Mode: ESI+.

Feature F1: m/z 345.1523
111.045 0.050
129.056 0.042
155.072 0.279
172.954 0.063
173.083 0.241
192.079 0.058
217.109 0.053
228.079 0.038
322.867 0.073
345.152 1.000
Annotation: Best ion formula, uncertain: C14H26NaO8+. This ion alone may not settle the call. Elutes at 48 s.

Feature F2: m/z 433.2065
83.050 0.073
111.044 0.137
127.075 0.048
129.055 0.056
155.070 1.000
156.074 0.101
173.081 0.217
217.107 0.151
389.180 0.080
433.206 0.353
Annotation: Tentatively 1,4,7,14,17,20-hexaoxacyclohexacosane-8,13,21,26-tetrone, O=C1CCCCC(=O)OCCOCCOC(=O)CCCCC(=O)OCCOCCO1 (C20H32O10, [M+H]+). Likely class: Carboxylic acids and derivatives. Elutes at 48 s.
Structure candidates for C20H32O10 [M+H]+, most likely first: 1,4,7,14,17,20-hexaoxacyclohexacosane-8,13,21,26-tetrone, O=C1CCCCC(=O)OCCOCCOC(=O)CCCCC(=O)OCCOCCO1 67%; something else 33%

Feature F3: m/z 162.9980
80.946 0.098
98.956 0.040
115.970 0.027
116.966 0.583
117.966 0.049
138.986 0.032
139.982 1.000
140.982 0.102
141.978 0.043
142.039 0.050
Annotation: Likely inorganic or metal-containing ion. Elutes at 49 s.

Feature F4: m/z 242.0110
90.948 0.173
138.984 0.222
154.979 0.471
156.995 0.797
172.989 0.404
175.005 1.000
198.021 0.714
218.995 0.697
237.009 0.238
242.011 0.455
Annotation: Likely iron adduct ion: FeC8H12NO4+. Elutes at 51 s.

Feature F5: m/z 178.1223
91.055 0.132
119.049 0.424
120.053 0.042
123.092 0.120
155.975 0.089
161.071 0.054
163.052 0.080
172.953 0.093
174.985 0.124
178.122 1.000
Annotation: Neutral losses: C3H9N to 119.049. Fragment formulas: 119.049 C8H7O+, 91.055 C7H7+. Composition C11H16NO+; not identified further. Elutes at 52 s.

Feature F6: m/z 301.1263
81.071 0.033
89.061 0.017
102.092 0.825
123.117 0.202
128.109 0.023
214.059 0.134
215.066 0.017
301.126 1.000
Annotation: C13H18N4NaO3+; most likely C13H18N4O3 as [M+Na]+. No structure assigned. This ion alone may not settle the call. Elutes at 52 s.

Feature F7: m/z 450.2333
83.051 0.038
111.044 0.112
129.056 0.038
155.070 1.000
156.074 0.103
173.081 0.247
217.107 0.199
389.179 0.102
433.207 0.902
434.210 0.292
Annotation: Neutral losses: NH3 to 433.207. Fragment formulas: 433.207 C20H33O10+, 217.107 C10H17O5+, 173.081 C8H13O4+. Likely 1,4,7,14,17,20-hexaoxacyclohexacosane-8,13,21,26-tetrone, O=C1CCCCC(=O)OCCOCCOC(=O)CCCCC(=O)OCCOCCO1 (C20H32O10, [M+NH4]+). Likely class: Carboxylic acids and derivatives. Elutes at 53 s.
Structure candidates for C20H32O10 [M+NH4]+, most likely first: 1,4,7,14,17,20-hexaoxacyclohexacosane-8,13,21,26-tetrone, O=C1CCCCC(=O)OCCOCCOC(=O)CCCCC(=O)OCCOCCO1 74%; something else 26%

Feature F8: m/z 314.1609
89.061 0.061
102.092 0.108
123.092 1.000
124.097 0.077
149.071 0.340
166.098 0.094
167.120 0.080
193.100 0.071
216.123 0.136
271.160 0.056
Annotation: Best ion formula, uncertain: C16H20N5O2+. A better scan would help confirm this. Elutes at 53 s.

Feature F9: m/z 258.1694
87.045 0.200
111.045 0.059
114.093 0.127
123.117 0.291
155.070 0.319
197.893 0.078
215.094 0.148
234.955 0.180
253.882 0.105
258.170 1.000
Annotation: Best ion formula, uncertain: C13H24NO4+. A better scan would help confirm this. Elutes at 55 s.
Structure candidates for C13H23NO4 [M+H]+, most likely first: 4-oxo-4-(2,2,6,6-tetramethylpiperidin-4-yl)oxybutanoic acid, CC1(C)CC(OC(=O)CCC(=O)O)CC(C)(C)N1 11%; something else 89%

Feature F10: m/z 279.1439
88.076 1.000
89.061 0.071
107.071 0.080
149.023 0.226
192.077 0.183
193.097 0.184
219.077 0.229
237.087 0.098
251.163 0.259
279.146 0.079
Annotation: C13H19N4O3+; most likely C13H18N4O3 as [M+H]+. No structure assigned. Elutes at 55 s.

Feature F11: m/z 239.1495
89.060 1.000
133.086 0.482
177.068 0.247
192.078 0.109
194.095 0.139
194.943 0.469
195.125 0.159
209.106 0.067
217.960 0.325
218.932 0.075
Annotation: Likely pentaethylene glycol, OCCOCCOCCOCCOCCO (C10H22O6, [M+H]+). Likely class: Organooxygen compounds. Elutes at 56 s.
Structure candidates for C10H22O6 [M+H]+, most likely first: pentaethylene glycol, OCCOCCOCCOCCOCCO 76%; something else 24%

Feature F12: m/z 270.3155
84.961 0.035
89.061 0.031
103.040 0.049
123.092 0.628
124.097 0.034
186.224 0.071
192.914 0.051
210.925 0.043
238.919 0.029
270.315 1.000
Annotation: Best ion formula, uncertain: C18H40N+. A better scan would help confirm this. Elutes at 57 s.

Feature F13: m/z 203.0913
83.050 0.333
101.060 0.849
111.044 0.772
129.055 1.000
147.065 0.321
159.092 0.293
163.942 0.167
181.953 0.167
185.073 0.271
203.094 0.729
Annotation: C9H15O5+; most likely C9H14O5 as [M+H]+. No structure assigned. Elutes at 57 s.

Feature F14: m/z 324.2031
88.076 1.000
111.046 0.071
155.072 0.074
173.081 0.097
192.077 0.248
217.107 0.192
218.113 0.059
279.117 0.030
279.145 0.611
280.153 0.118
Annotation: Neutral losses: C2H7N to 279.145. Fragments with one fitting formula: 88.076 C4H10NO+. Formula candidates: C14H30NO7+ (70% of fragment height). Elutes at 59 s.

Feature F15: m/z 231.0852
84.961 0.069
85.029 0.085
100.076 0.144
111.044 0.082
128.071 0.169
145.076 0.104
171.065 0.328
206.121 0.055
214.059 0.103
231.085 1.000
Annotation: Neutral losses: NH3 to 214.059, C2H4O2 to 171.065. C9H12N4NaO2+; most likely C9H12N4O2 as [M+Na]+. No structure assigned. A better scan would help confirm this. Elutes at 62 s.

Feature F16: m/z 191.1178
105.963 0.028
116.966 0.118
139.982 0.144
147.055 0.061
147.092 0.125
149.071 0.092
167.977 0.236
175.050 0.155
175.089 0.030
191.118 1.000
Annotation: Neutral losses: C3H6 to 149.071. Best ion formula, uncertain: C11H15N2O+. A better scan would help confirm this. Elutes at 63 s.

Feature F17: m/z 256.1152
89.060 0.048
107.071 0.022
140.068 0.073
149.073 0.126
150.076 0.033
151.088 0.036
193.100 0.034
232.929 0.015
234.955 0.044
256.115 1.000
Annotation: Composition C10H19NNaO5+; not identified further. A better scan would help confirm this. Elutes at 63 s.

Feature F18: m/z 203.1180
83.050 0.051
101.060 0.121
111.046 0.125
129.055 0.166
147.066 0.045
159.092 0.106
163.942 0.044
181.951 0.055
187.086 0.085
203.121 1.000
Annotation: Best ion formula, uncertain: C12H15N2O+. A better scan would help confirm this. Elutes at 65 s.

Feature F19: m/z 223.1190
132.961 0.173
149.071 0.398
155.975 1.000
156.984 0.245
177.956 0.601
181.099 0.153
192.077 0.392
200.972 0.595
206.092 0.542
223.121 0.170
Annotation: Best ion formula, uncertain: C9H19O6+. A better scan would help confirm this. Some main peaks are unassigned, so the spectrum may be mixed. Elutes at 65 s.

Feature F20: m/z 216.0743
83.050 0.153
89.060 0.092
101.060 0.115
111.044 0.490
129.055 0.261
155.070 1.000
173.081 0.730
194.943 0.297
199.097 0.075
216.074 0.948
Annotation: Composition C9H11N3NaO2+; not identified further. This ion alone may not settle the call. Elutes at 67 s.

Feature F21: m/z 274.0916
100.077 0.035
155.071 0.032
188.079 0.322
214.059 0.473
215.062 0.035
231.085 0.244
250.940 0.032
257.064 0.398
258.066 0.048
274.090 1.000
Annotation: Neutral losses: NH3 to 257.064, HNCO to 231.085. C10H13N5NaO3+; most likely C10H13N5O3 as [M+Na]+. No structure assigned. This ion alone may not settle the call. Elutes at 67 s.

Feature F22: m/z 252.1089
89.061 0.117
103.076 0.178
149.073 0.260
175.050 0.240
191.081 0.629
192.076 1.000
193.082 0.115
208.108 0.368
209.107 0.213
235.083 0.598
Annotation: Neutral losses: NH3 to 235.083. C10H14N5O3+; most likely C10H13N5O3 as [M+H]+. No structure assigned. Elutes at 67 s.

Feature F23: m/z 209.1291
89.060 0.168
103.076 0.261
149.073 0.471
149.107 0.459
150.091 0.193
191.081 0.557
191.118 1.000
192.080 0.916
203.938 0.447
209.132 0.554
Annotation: Neutral losses: H2O to 191.118, C2H4O2 to 149.107. Fragments with one fitting formula: 89.060 C4H9O2+. Elutes at 67 s.

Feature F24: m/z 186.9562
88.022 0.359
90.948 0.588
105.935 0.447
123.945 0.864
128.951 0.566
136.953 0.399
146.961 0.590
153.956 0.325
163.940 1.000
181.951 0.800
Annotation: Likely inorganic or metal-containing ion. Elutes at 73 s.

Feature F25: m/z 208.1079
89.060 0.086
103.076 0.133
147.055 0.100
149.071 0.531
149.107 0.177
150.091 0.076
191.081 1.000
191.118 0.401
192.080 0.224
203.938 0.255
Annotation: Neutral losses: NH3 to 191.081. Fragment formulas: 191.081 C10H11N2O2+, 149.071 C8H9N2O+. Best ion formula, uncertain: C10H14N3O2+. Elutes at 73 s.

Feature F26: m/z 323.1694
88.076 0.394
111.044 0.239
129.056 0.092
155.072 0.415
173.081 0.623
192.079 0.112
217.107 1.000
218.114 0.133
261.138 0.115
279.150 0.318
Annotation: Peaks explained: 217.107 C10H17O5+, 173.081 C8H13O4+. Best ion formula, uncertain: C14H27O8+. Elutes at 74 s.

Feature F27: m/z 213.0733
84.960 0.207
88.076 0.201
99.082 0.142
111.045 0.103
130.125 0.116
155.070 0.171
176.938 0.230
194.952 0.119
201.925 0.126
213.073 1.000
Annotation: Best ion formula, uncertain: C8H14NaO5+. A better scan would help confirm this. Elutes at 75 s.

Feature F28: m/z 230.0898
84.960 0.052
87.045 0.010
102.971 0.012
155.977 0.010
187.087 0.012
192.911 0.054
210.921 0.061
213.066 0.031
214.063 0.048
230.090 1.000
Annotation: Composition C10H13N3NaO2+; not identified further. This ion alone may not settle the call. Elutes at 75 s.

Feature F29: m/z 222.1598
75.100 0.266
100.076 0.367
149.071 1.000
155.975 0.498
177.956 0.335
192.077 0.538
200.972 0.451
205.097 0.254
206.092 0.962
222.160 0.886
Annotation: Peaks explained: 149.071 C8H9N2O+, 100.076 C5H10NO+. C12H20N3O+; most likely C12H19N3O as [M+H]+. No structure assigned. Some main peaks are unassigned, so the spectrum may be mixed. Elutes at 75 s.

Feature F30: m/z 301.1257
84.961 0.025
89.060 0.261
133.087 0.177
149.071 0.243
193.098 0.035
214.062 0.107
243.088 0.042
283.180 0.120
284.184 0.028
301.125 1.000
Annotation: C13H18N4NaO3+; most likely C13H18N4O3 as [M+Na]+. No structure assigned. This ion alone may not settle the call. Elutes at 77 s.

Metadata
Organism: Homo sapiens
Instrument: Q Exactive
Preparation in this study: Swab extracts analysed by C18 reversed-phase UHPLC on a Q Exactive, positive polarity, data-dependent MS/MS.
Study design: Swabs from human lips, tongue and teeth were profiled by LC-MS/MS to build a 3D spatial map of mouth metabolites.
Material: mouth swab
Method: C18 RP-UHPLC, Q Exactive, positive mode
Project: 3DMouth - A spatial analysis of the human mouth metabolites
Keywords: Human, Swab, Mouth, Teeth
Accession: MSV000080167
